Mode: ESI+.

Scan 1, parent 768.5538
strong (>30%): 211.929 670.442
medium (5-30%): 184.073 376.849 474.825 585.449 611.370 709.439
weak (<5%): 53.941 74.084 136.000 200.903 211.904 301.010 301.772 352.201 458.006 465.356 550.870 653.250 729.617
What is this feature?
Best ion formula, uncertain: C43H79NO8P+. Much of the strong signal is not assigned to this ion. Observed at 8.4 min.

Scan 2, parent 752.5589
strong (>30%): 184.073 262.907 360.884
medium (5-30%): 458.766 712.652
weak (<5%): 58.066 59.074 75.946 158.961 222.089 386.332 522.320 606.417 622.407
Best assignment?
Best ion formula, uncertain: C43H79NO7P+. Much of the strong signal is not assigned to this ion. Observed at 8.5 min.

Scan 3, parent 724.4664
strong (>30%): 264.269 [C18H34N+] 446.436 [C30H56NO+] 464.446 [C30H58NO2+] 626.498 [C36H68NO7+ (H2O4S lost)]
medium (5-30%): 184.073 434.436 [C29H56NO+] 713.107
weak (<5%): 72.981 95.990 189.960 220.073 400.955 482.358 713.626
What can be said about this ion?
Likely the lipid SHexCer 30:1;O2 (C36H69NO11S, [M+H]+). (p = 0.75). Observed at 8.2 min.

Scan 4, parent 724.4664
strong (>30%): 211.925 264.269 [C18H34N+] 626.498 [C36H68NO7+ (H2O4S lost)]
medium (5-30%): 184.072 211.938 446.434 464.445 [C30H58NO2+]
weak (<5%): 144.850 277.285 319.262 397.702 561.649 612.355
Which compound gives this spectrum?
Likely the lipid SHexCer 30:1;O2 (C36H69NO11S, [M+H]+). (p = 0.76). Observed at 8.5 min.

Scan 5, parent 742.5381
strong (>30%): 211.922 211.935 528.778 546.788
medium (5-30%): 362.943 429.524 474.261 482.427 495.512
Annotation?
Best ion formula, uncertain: C41H77NO8P+. A better scan would help confirm this. Much of the strong signal is not assigned to this ion. Observed at 8.5 min.

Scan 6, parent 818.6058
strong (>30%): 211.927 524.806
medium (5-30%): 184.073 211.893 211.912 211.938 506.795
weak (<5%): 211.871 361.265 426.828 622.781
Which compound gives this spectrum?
Best ion formula, uncertain: C48H85NO7P+. This spectrum alone may not be enough to confirm it. Much of the strong signal is not assigned to this ion. Observed at 8.2 min.

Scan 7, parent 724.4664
strong (>30%): 264.268 [C18H34N+] 446.436 [C30H56NO+] 464.446 [C30H58NO2+] 626.499 [C36H68NO7+ (H2O4S lost)]
medium (5-30%): 184.073 434.435 [C29H56NO+] 713.486
weak (<5%): 57.913 59.934 94.941 96.968 246.310 258.296 282.280 448.451
What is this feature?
Likely the lipid SHexCer 30:1;O2 (C36H69NO11S, [M+H]+). (p = 0.76). Observed at 8.2 min.

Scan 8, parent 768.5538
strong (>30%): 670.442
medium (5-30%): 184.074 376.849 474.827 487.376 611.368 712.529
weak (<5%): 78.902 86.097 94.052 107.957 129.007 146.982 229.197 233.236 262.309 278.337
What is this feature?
Best ion formula, uncertain: C43H79NO8P+. Observed at 8.1 min.

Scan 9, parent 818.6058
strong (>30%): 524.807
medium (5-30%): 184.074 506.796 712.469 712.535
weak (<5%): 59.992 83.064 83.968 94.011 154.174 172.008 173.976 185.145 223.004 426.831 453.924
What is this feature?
Best ion formula, uncertain: C48H85NO7P+. This spectrum alone may not be enough to confirm it. Much of the strong signal is not assigned to this ion. Observed at 8.0 min.

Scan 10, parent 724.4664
strong (>30%): 264.268 [C18H34N+] 446.435 [C30H56NO+] 464.446 [C30H58NO2+] 626.499 [C36H68NO7+ (H2O4S lost)]
medium (5-30%): 184.073 434.435 [C29H56NO+] 712.161
weak (<5%): 62.955 85.116 91.912 97.963 104.097 183.175 339.255 347.967 448.451 [C30H58NO+] 526.198 570.144 629.946
Annotation?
Likely the lipid SHexCer 30:1;O2 (C36H69NO11S, [M+H]+). (p = 0.75). Observed at 8.1 min.

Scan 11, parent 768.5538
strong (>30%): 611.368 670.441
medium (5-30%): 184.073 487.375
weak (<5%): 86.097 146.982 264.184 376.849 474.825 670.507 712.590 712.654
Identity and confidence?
Best ion formula, uncertain: C43H79NO8P+. A better scan would help confirm this. Observed at 8.1 min.

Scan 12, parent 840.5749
strong (>30%): 184.073
medium (5-30%): 76.908 84.097 93.034 [C6H5O+] 101.090 162.106 260.156 262.238 [C14H32NO3+] 265.790 268.762 270.070 330.822 712.858 840.572 [C46H83NO10P+ precursor]
Which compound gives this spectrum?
Ion C46H83NO10P+, likely [M+H]+ of C46H82NO10P; structure open. (p = 0.72). Observed at 7.9 min.

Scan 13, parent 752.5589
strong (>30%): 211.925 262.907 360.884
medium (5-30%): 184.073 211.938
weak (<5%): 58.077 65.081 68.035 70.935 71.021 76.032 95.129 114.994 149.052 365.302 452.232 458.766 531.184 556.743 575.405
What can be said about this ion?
Best ion formula, uncertain: C43H79NO7P+. A better scan would help confirm this. Much of the strong signal is not assigned to this ion. Observed at 8.4 min.

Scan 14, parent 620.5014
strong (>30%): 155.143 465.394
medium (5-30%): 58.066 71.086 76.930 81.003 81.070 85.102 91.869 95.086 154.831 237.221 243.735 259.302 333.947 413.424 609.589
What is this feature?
Formula candidates: C34H71NO6P+, score 0.54. The first would be C34H70NO6P as [M+H]+. Under C34H71NO6P+: fragment formulas: 237.221 C16H29O+, 155.143 C10H19O+, 95.086 C7H11+, 85.102 C6H13+, 81.070 C6H9+, 71.086 C5H11+, 58.066 C3H8N+. Observed at 8.4 min.

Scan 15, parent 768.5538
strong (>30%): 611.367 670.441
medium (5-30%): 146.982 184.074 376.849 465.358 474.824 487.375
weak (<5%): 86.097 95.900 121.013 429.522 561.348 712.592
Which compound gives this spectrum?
Best ion formula, uncertain: C43H79NO8P+. A better scan would help confirm this. Observed at 8.2 min.

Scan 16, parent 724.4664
strong (>30%): 264.269 [C18H34N+] 446.436 [C30H56NO+] 464.446 [C30H58NO2+] 626.499 [C36H68NO7+ (H2O4S lost)]
medium (5-30%): 434.436 [C29H56NO+] 448.450
weak (<5%): 184.073 200.201 282.279
Annotation?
Likely the lipid SHexCer 30:1;O2 (C36H69NO11S, [M+H]+). (p = 0.76). Observed at 8.0 min.

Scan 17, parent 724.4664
strong (>30%): 264.268 [C18H34N+] 446.435 [C30H56NO+] 464.446 [C30H58NO2+] 626.498 [C36H68NO7+ (H2O4S lost)]
medium (5-30%): 448.451 [C30H58NO+]
weak (<5%): 252.269 282.279 [C18H36NO+] 434.435 [C29H56NO+]
Identity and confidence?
Likely the lipid SHexCer 30:1;O2 (C36H69NO11S, [M+H]+). (p = 0.76). Observed at 7.9 min.

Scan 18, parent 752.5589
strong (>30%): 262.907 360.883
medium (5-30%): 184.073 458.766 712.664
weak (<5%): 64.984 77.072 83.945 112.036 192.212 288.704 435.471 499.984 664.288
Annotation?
Best ion formula, uncertain: C43H79NO7P+. A better scan would help confirm this. Much of the strong signal is not assigned to this ion. Observed at 8.3 min.

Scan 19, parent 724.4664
strong (>30%): 264.269 [C18H34N+] 446.435 [C30H56NO+] 464.446 [C30H58NO2+] 626.499 [C36H68NO7+ (H2O4S lost)]
medium (5-30%): 184.073 211.893 211.912 211.928 211.939
weak (<5%): 200.201 282.279 434.435 448.451
Best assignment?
Likely the lipid SHexCer 30:1;O2 (C36H69NO11S, [M+H]+). (p = 0.74). Observed at 8.1 min.

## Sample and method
Sample origin: Saccharomyces cerevisiae
Acquired on: Q Exactive
Study design: Targeted lipidomics validation of LipidCreator transition lists in a yeast lipid matrix. Target lipids were spiked into Saccharomyces cerevisiae extract alongside decoy lipids to assess true and false identifications. No experimental group comparison is designed.
Sample metadata: material: yeast lipid extract spiked with target lipid standards; method: LC-MS PRM, Q Exactive HF, C18 reverse phase
Study: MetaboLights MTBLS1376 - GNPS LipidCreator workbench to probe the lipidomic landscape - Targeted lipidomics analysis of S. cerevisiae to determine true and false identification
